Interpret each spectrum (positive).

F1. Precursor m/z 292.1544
74.097,280 C4H12N+
85.029,215 C4H5O2+
176.107,239 C11H14NO+
186.090,279
206.081,211 C11H12NO3+ loss of C5H10O
218.117,239 C13H16NO2+ loss of C3H6O2
223.876,330
232.097,236 C13H14NO3+ loss of C3H8O
232.134,253 C14H18NO2+ loss of C2H4O2
233.089,221
234.148,232
247.106,223
248.166,228 C15H22NO2+ loss of CO2
274.111,441
274.145,556 C16H20NO3+ loss of H2O
274.178,215
275.103,208
292.155,10000 C16H22NO4+ precursor
Ion C16H22NO4+, likely [M+H]+ of C16H21NO4; structure open. Retention 1.7 min.

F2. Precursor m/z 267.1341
117.991,1281
119.086,778 C9H11+
124.076,1410 C7H10NO+
136.002,1255
176.070,809 C10H10NO2+ loss of C3H9NO2
177.103,611 C10H13N2O+ loss of C3H6O3
178.086,767 C10H12NO2+ loss of C3H7NO2
221.092,803 C11H13N2O3+ loss of C2H6O
221.129,825 C12H17N2O2+ loss of CH2O2
221.930,709
222.112,883 C12H16NO3+ loss of CH3NO
231.112,586
235.107,1094
235.144,696
249.087,1085
249.123,2856
250.107,908
267.134,10000 C13H19N2O4+ precursor
Ion C13H19N2O4+, likely [M+H]+ of C13H18N2O4; structure open. Retention 1.6 min.
Possible structures for C13H18N2O4 [M+H]+ (probability): COc1cc(OC)nc(C2CCCCC2C(=O)O)n1, p=0.20; other, p=0.80

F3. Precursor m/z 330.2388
57.071,1117 C4H9+
74.097,10000 C4H12N+
95.049,487 C6H7O+
100.112,769 C6H14N+
110.060,385
111.044,419 C6H7O2+
112.076,936 C6H10NO+
114.092,352
128.071,1259 C6H10NO2+
130.086,432 C6H12NO2+
140.070,528 C7H10NO2+
182.080,365
194.117,441
212.129,497 C11H18NO3+
220.805,680
222.112,1008
240.123,6724
257.150,2859 C12H21N2O4+ loss of C4H11N
Ion formula C16H32N3O4+; adduct and structure open. A better scan would help confirm this. Retention 1.7 min.

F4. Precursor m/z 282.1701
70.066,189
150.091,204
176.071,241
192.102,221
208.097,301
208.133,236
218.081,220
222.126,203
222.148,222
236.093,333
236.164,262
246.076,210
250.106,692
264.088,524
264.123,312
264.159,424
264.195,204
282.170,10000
Best ion formula, uncertain: C15H24NO4+. Retention 1.7 min.

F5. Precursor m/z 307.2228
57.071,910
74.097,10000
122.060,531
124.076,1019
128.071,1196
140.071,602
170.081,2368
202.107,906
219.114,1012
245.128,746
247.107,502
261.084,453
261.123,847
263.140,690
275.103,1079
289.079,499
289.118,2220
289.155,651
Low-mass fragments fit 74.097 C4H12N+. Ranked ion formulas (unconfirmed): C14H31N2O5+, score 0.09. Retention 1.6 min.

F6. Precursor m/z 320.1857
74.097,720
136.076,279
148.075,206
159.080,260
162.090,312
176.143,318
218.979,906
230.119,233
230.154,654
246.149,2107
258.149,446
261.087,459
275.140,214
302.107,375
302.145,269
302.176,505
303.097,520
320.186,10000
Ion formula C18H26NO4+; adduct and structure open. Retention 1.7 min.

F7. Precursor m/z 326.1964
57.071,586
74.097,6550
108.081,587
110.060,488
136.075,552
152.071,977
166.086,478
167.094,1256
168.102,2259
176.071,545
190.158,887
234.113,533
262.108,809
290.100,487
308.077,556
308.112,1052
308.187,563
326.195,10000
Low-mass fragments fit 110.060 C6H8NO+, 108.081 C7H10N+, 74.097 C4H12N+, 57.071 C4H9+. Retention 1.7 min.

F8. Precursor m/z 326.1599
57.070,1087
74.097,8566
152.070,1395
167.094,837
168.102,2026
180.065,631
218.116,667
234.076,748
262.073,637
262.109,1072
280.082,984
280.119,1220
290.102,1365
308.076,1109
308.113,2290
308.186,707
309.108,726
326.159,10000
Mass differences fit C2H6O to 280.119. Ranked ion formulas (unconfirmed): C16H24NO6+, score 0.79. The first would be C16H23NO6 as [M+H]+. Assuming C16H24NO6+: fragments: 280.119 C14H18NO5+, 262.109 C14H16NO4+, 168.102 C9H14NO2+, 152.070 C8H10NO2+, 74.097 C4H12N+, 57.070 C4H9+. Retention 1.7 min.

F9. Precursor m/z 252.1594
102.055,232 C4H8NO2+
107.086,397 C8H11+
135.080,184 C9H11O+
150.091,167 C9H12NO+
160.112,231 C11H14N+ loss of C3H8O3
165.115,444 C10H15NO+•
178.085,378
178.122,174
192.139,219 C12H18NO+ loss of C2H4O2
194.154,206 C12H20NO+ loss of C2H2O2
202.122,206
206.082,370
206.117,432 C12H16NO2+ loss of C2H6O
220.096,226
234.077,304
234.111,691
234.149,283 C14H20NO2+ loss of H2O
252.159,10000 C14H22NO3+ precursor
Best ion formula, uncertain: C14H22NO3+. Retention 1.7 min.

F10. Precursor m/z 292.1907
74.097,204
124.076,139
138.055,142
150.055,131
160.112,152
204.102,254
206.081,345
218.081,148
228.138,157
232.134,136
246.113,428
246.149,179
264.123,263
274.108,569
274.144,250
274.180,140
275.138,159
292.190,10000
Best ion formula, uncertain: C17H26NO3+. Retention 1.6 min.

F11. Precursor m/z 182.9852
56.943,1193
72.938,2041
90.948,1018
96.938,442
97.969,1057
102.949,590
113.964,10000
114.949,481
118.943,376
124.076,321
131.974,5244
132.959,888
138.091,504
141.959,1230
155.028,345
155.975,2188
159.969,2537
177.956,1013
Likely inorganic or metal-containing ion. Retention 1.6 min.

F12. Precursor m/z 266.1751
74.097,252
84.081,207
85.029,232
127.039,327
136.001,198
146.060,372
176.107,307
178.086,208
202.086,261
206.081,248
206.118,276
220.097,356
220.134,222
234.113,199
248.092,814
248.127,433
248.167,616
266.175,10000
Best ion formula, uncertain: C15H24NO3+. Retention 1.6 min.

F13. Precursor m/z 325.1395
74.097,1373 C4H12N+
110.060,956 C6H8NO+
163.075,830 C10H11O2+
164.070,919 C9H10NO2+
190.086,869 C11H12NO2+
215.071,920 C13H11O3+
218.812,1152
261.122,1329
262.107,1090 C14H16NO4+ loss of CH5NO2
265.119,1132 C13H17N2O4+ loss of C2H4O2
275.102,1256
279.097,1116
279.134,1915 C14H19N2O4+ loss of CH2O2
289.080,878
289.118,1309
307.091,1609
307.129,5254
325.139,10000 C15H21N2O6+ precursor
Ion formula C15H21N2O6+; adduct and structure open. Retention 1.7 min.

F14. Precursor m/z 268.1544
74.097,625 C4H12N+
124.076,289 C7H10NO+
152.071,262 C8H10NO2+
154.087,280 C8H12NO2+
162.091,309 C10H12NO+
176.071,271
180.102,568 C10H14NO2+ loss of C4H8O2
190.087,346 C11H12NO2+ loss of C3H10O2
190.159,529 C13H20N+ loss of CH2O4
194.081,477 C10H12NO3+ loss of C4H10O
208.133,344 C12H18NO2+ loss of C2H4O2
219.020,373
219.046,261
222.113,284 C12H16NO3+ loss of C2H6O
222.149,369 C13H20NO2+ loss of CH2O2
250.108,717
250.181,479
268.155,10000 C14H22NO4+ precursor
Ion C14H22NO4+, likely [M+H]+ of C14H21NO4; structure open. Retention 1.6 min.

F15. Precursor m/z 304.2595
57.071,548 C4H9+
69.071,472 C5H9+
74.097,6641 C4H12N+
86.097,3489 C5H12N+
87.081,456 C5H11O+
100.076,486 C5H10NO+
104.107,446 C5H14NO+
111.044,618 C6H7O2+
128.071,1333 C6H10NO2+
140.070,311
168.138,750
186.149,1169 C10H20NO2+
196.133,3115
214.120,328
214.144,10000
231.170,2993 C11H23N2O3+ loss of C4H11N
Best ion formula, uncertain: C15H34N3O3+. A better scan would help confirm this. Retention 1.7 min.

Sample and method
Source given for the study: environmental samples
MS platform: Q Exactive
Material: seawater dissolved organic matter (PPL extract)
Setting: shipboard incubation experiment
Method: LC-MS/MS positive mode, Q Exactive
Study: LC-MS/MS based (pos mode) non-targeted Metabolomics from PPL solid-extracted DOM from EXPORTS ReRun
